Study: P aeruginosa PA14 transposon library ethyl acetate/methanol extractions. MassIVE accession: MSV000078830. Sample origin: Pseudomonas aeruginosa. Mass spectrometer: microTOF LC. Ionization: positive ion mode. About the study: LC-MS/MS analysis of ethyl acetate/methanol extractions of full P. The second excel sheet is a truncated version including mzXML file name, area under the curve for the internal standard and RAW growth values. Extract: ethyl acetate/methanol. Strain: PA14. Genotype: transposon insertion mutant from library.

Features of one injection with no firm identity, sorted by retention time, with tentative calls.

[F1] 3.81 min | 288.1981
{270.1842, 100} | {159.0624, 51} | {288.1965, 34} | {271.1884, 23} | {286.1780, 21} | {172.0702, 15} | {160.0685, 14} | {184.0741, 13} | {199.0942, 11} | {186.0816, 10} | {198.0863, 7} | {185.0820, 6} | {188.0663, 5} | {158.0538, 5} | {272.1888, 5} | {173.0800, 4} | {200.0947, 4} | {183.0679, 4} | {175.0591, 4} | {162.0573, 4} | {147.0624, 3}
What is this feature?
Best ion formula, uncertain: C18H26NO2+. This scan alone may not settle the call.

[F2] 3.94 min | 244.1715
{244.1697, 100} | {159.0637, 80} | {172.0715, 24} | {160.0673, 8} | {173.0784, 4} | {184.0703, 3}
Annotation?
Best ion formula, uncertain: C16H22NO+. This scan alone may not settle the call. Some main peaks are unassigned, so the spectrum may be mixed.

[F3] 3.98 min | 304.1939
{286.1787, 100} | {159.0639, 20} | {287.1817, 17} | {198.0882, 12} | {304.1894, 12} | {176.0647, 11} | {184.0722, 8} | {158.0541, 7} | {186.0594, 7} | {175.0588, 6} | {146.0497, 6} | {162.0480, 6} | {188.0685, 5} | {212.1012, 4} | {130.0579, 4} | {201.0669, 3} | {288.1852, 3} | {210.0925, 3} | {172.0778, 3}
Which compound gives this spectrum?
Best ion formula, uncertain: C18H26NO3+.
Peak assignments: 188.0685: C11H10NO2+ (loss of C7H16O); 286.1787: C18H24NO2+ (loss of H2O); 304.1894: precursor

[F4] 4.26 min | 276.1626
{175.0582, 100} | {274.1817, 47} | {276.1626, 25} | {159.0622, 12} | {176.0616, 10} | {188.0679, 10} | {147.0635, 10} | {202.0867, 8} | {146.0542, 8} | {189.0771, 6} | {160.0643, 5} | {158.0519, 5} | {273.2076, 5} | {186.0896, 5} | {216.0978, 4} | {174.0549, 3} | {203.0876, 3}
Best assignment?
Best ion formula, uncertain: C16H22NO3+. This scan alone may not settle the call. Some main peaks are unassigned, so the spectrum may be mixed.

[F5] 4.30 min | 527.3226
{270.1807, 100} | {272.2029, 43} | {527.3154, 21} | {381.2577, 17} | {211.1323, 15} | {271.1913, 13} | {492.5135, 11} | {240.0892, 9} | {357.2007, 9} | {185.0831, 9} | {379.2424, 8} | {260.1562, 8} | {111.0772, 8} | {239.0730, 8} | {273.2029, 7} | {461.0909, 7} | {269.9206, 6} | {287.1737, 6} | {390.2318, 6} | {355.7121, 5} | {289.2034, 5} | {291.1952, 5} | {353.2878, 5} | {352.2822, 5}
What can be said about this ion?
[M+Na]+ of C26H48O9; a weak lead is Rha-C10-C10, CCCCCCCC(CC(=O)O)OC(=O)CC(CCCCCCC)OC1OC(C)C(O)C(O)C1O or something close to it.
Peak assignments: 111.0772: C5H12NaO+; 271.1913: C15H27O4+; 273.2029: C15H29O4+; 289.2034: C15H29O5+; 291.1952: C16H28NaO3+; 353.2878: C25H37O+ (loss of CH11NaO8); 379.2424: C20H36NaO5+ (loss of C6H12O4); 381.2577: C20H38NaO5+ (loss of C6H10O4); 527.3154: precursor
Chance of each structure for C26H48O9 [M+Na]+: 63% Rha-C10-C10, CCCCCCCC(CC(=O)O)OC(=O)CC(CCCCCCC)OC1OC(C)C(O)C(O)C1O; 37% something else

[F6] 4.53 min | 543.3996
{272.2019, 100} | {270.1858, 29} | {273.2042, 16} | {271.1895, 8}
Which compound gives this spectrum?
Best ion formula, uncertain: C36H51N2O2+.
Peak assignments: 270.1858: C18H24NO+; 272.2019: C18H26NO+

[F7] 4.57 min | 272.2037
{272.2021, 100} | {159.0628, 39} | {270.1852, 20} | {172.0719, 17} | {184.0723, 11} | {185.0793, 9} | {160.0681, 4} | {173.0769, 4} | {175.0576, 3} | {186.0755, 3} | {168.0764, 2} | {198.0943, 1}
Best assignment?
Best ion formula, uncertain: C18H26NO+. This scan alone may not settle the call.

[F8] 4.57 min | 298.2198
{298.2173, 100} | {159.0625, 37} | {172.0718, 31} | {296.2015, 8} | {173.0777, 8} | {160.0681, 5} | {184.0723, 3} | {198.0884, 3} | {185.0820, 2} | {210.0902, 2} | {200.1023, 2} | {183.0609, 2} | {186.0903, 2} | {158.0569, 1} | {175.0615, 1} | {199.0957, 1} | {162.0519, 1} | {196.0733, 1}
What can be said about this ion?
Best ion formula, uncertain: C20H28NO+. This scan alone may not settle the call.

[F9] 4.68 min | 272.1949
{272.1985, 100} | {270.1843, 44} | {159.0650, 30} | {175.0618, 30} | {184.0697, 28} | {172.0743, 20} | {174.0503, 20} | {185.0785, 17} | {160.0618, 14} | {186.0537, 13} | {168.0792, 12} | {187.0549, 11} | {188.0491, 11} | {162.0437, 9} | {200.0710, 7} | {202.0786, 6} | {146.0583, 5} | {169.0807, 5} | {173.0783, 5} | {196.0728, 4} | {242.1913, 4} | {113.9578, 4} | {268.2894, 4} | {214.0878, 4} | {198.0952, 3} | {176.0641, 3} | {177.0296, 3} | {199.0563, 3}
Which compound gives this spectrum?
Likely magnesium adduct ion: MgC13H27N3Na+.

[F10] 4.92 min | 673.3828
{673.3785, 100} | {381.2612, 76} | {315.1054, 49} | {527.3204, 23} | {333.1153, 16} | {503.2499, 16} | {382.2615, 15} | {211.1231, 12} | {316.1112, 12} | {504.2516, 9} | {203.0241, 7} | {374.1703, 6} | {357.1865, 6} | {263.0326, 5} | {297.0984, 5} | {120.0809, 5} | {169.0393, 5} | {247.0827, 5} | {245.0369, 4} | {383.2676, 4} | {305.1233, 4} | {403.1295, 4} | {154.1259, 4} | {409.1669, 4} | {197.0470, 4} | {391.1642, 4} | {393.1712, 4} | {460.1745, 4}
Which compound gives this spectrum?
[M+Na]+ of C32H58O13; a weak lead is Rha-Rha-C10-C10, CCCCCCCC(CC(=O)O)OC(=O)CC(CCCCCCC)OC1OC(C)C(O)C(O)C1OC1OC(C)C(O)C(O)C1O or something close to it. Class: Fatty Acyls.
Peak assignments: 247.0827: C10H15O7+; 297.0984: C14H17O7+; 391.1642: C17H27O10+; 673.3785: precursor
Chance of each structure for C32H58O13 [M+Na]+: 61% Rha-Rha-C10-C10, CCCCCCCC(CC(=O)O)OC(=O)CC(CCCCCCC)OC1OC(C)C(O)C(O)C1OC1OC(C)C(O)C(O)C1O; 6% CCCCCCCC(CC(=O)O)OC(=O)CC(CCCCCCC)OC1OC(C)C(O)C(OC2OC(C)C(O)C(O)C2O)C1O; 5% CCCCCCCC(CC(=O)O)OC(=O)CC(CCCCCCC)OC1(OC2OC(C)C(O)C(O)C2O)COC(C)C(O)C1O; 4% CCCCCC(C)C(CC(=O)O)OC(=O)CC(OC1OC(C)C(O)C(O)C1OC1OC(C)C(O)C(O)C1O)C(C)CCCCC; 24% something else

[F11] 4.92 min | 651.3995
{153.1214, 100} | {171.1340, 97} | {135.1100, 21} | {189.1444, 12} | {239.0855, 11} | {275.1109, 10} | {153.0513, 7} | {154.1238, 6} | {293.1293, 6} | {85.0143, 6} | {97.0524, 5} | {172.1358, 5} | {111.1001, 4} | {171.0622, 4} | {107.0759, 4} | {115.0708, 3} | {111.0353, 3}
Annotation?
Best ion formula, uncertain: C32H59O13+. This scan alone may not settle the call. Some main peaks are unassigned, so the spectrum may be mixed.

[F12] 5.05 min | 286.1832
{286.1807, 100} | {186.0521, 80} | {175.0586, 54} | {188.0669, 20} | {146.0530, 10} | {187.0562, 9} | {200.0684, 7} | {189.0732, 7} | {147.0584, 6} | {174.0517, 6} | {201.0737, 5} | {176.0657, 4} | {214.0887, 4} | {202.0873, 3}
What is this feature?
Likely calcium adduct ion: CaC15H29NNa+.

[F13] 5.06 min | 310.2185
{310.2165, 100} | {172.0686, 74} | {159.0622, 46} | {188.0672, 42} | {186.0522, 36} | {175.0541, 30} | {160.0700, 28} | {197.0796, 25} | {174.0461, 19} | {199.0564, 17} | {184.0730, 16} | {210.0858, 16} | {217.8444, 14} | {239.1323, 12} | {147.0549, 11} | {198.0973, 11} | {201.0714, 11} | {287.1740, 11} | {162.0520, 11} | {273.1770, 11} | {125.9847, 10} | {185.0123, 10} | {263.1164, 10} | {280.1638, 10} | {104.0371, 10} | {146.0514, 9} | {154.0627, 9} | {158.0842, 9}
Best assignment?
Best ion formula, uncertain: C21H28NO+. This scan alone may not settle the call. Some main peaks are unassigned, so the spectrum may be mixed.

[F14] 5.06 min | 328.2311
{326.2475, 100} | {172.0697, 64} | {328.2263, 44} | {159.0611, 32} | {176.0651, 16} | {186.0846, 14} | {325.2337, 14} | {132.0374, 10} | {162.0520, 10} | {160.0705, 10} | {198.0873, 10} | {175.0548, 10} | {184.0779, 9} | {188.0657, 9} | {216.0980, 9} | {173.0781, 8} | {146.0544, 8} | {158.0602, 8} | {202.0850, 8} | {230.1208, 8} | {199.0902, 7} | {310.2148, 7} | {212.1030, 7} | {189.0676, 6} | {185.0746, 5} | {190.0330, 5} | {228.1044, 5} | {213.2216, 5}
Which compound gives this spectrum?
Best ion formula, uncertain: C21H30NO2+. This scan alone may not settle the call. Some main peaks are unassigned, so the spectrum may be mixed.

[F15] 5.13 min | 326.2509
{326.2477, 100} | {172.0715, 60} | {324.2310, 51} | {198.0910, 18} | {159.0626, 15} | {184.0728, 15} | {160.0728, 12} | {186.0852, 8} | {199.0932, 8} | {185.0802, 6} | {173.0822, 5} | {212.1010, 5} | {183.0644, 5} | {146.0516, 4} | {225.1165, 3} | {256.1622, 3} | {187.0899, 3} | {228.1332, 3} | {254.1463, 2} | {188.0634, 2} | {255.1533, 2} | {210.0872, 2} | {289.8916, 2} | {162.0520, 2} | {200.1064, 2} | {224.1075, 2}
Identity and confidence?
Best ion formula, uncertain: C22H32NO+. This scan alone may not settle the call.

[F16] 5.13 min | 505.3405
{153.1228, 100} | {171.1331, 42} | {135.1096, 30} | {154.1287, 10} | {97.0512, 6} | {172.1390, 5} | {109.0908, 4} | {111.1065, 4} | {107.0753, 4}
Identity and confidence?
Best ion formula, uncertain: C26H49O9+. This scan alone may not settle the call. Some main peaks are unassigned, so the spectrum may be mixed.

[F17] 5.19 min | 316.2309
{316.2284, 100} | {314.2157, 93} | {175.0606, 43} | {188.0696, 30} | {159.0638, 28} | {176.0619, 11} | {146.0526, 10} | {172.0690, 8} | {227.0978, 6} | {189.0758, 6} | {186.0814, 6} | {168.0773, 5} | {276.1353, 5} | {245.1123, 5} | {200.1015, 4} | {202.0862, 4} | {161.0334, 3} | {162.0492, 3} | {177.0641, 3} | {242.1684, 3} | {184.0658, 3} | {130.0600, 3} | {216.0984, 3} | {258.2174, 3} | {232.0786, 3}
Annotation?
Best ion formula, uncertain: C20H30NO2+. This scan alone may not settle the call. Some main peaks are unassigned, so the spectrum may be mixed.

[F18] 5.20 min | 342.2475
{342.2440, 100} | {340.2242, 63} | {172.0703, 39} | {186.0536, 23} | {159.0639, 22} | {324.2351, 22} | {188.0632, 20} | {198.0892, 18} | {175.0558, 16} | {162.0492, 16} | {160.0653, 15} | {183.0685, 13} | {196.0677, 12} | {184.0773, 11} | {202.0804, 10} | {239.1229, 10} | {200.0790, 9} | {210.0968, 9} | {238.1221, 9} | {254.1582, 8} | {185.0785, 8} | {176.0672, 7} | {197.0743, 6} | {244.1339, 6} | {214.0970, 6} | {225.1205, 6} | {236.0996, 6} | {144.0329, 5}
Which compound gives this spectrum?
Best ion formula, uncertain: C22H32NO2+. This scan alone may not settle the call.

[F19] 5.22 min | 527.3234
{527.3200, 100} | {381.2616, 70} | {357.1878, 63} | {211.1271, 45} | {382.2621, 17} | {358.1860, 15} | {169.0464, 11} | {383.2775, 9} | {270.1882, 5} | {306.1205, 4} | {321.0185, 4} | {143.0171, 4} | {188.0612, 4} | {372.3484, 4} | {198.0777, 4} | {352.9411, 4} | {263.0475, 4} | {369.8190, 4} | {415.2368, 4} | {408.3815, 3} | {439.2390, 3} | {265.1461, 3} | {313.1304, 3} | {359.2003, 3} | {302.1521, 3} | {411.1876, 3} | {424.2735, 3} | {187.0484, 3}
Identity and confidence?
[M+Na]+ of C26H48O9; probably Rha-C10-C10, CCCCCCCC(CC(=O)O)OC(=O)CC(CCCCCCC)OC1OC(C)C(O)C(O)C1O or a near isomer. Class: Fatty Acyls.
Peak assignments: 143.0171: C2H7O7+; 169.0464: C6H10NaO4+; 265.1461: C15H21O4+; 359.2003: C16H32NaO7+ (loss of C10H16O2); 381.2616: C20H38NaO5+ (loss of C6H10O4); 415.2368: C21H35O8+ (loss of C5H13NaO); 527.3200: precursor
Chance of each structure for C26H48O9 [M+Na]+: 77% Rha-C10-C10, CCCCCCCC(CC(=O)O)OC(=O)CC(CCCCCCC)OC1OC(C)C(O)C(O)C1O; 23% something else
